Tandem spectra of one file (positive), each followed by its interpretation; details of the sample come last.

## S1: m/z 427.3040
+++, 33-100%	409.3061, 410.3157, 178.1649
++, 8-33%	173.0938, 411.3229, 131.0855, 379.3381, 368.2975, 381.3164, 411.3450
Small ions: 131.0855 C10H11+. No formula scored well. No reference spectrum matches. RT 8.0 min.

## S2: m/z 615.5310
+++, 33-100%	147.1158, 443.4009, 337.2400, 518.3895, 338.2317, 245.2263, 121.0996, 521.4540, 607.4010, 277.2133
No formula scored well. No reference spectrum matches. RT 7.8 min.

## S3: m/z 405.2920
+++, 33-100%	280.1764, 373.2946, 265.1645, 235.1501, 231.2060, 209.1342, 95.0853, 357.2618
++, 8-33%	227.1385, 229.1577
Small ions: 95.0853 C7H11+. No formula scored well. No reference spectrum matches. RT 8.1 min.

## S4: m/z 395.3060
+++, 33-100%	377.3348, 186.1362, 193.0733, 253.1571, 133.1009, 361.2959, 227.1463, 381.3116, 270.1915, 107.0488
Small ions: 133.1009 C10H13+. No formula scored well. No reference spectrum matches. RT 7.8 min.

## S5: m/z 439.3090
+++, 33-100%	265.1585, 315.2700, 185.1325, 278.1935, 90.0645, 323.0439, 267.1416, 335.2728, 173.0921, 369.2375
Small ions: 173.0921 C7H13N2O3+. No formula scored well. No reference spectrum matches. RT 7.8 min.

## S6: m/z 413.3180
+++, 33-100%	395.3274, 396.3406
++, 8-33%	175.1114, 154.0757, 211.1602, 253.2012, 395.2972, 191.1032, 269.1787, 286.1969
No formula scored well. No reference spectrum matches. RT 8.1 min.

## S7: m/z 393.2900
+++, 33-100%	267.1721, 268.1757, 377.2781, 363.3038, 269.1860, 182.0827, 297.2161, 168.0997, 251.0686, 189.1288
No formula scored well. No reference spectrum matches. RT 7.8 min.

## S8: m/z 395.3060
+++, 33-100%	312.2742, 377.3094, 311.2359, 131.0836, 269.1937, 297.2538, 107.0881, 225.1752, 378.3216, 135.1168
Small ions: 135.1168 C10H15+. No formula scored well. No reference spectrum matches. RT 7.8 min.

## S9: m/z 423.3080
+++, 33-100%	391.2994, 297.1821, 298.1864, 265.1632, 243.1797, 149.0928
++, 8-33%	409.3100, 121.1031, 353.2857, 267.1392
Small ions: 149.0928 C5H13N2O3+. No formula scored well. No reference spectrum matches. RT 7.8 min.

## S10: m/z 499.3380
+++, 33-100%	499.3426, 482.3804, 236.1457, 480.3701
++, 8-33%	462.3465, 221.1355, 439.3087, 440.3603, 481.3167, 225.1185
No formula scored well. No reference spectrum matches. RT 7.9 min.

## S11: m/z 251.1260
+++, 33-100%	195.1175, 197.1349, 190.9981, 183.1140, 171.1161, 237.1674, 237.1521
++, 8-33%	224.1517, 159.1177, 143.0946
No formula scored well. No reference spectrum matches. RT 8.1 min.

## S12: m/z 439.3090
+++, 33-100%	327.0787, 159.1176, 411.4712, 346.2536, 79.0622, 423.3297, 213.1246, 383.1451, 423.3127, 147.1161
Small ions: 159.1176 C12H15+. No formula scored well. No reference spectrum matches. RT 7.8 min.

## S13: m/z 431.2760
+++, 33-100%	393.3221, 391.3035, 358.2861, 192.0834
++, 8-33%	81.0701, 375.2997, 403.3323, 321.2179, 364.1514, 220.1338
Small ions: 81.0701 C6H9+. No formula scored well. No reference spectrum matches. RT 7.8 min.

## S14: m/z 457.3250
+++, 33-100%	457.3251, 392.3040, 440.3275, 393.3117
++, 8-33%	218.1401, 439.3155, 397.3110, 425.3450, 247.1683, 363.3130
Losses from the precursor: H2O to 439.3155. No formula scored well. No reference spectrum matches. RT 8.0 min.

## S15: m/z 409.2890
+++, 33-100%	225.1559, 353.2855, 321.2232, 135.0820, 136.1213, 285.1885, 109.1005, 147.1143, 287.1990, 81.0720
No formula scored well. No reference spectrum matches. RT 8.0 min.

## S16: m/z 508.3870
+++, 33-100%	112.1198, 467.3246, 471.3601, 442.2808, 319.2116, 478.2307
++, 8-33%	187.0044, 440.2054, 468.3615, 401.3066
No formula scored well. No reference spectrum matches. RT 8.1 min.

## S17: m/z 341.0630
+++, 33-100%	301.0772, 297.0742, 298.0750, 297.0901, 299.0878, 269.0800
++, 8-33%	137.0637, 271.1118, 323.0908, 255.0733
Losses from the precursor: CO2 to 297.0742. No formula scored well. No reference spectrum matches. RT 7.9 min.

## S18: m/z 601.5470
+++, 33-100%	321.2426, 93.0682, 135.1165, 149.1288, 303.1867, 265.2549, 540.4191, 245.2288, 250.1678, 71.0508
Small ions: 149.1288 C6H17N2O2+, 135.1165 C10H15+. No formula scored well. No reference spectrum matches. RT 7.9 min.

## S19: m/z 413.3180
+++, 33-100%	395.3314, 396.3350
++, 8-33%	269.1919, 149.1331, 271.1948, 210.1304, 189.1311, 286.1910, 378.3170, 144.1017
Small ions: 149.1331 C11H17+. No formula scored well. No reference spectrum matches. RT 8.1 min.

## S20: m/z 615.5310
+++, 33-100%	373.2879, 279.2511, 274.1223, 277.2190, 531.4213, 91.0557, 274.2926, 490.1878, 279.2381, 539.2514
No formula scored well. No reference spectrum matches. RT 7.7 min.

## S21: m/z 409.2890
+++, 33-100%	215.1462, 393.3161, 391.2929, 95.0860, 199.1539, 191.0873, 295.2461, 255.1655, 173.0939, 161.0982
Small ions: 95.0860 C7H11+. No formula scored well. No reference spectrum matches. RT 8.0 min.

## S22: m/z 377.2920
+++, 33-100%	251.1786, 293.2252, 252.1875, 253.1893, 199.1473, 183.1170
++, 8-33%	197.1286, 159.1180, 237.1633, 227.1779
No formula scored well. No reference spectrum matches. RT 7.8 min.

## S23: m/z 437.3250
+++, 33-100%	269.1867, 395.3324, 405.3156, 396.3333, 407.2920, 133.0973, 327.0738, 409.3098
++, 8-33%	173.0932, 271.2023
Small ions: 133.0973 C5H13N2O2+. No formula scored well. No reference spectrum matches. RT 8.1 min.

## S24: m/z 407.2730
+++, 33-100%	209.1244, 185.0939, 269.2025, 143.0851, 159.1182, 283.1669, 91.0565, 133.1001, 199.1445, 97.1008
Small ions: 97.1008 C7H13+. No formula scored well. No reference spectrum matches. RT 8.0 min.

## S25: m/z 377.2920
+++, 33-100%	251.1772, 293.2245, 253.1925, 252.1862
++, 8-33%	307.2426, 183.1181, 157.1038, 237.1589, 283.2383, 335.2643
No formula scored well. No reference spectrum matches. RT 7.8 min.

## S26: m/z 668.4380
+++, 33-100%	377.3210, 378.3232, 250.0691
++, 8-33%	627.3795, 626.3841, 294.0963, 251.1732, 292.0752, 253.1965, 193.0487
Tentative composition C36H62NO10+. RT 7.9 min.

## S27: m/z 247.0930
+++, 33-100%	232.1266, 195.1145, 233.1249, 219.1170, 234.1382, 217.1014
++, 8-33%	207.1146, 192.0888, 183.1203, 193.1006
No formula scored well. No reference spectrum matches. RT 8.0 min.

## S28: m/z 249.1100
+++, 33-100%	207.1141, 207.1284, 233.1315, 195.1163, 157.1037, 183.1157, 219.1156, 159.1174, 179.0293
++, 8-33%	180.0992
Tentative composition C12H18NaO4+. RT 7.9 min.

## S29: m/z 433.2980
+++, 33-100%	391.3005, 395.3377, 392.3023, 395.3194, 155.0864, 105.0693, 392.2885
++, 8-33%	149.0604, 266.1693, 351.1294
Small ions: 155.0864 C12H11+. No formula scored well. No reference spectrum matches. RT 7.8 min.

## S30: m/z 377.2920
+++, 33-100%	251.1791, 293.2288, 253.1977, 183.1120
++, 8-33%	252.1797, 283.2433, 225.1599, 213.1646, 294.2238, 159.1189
No formula scored well. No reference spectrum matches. RT 7.8 min.

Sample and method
Sample origin: Lecanicillium psalliotae
Acquired on: Xevo TQ MS
Strain: H35
Medium: brown rice
Title: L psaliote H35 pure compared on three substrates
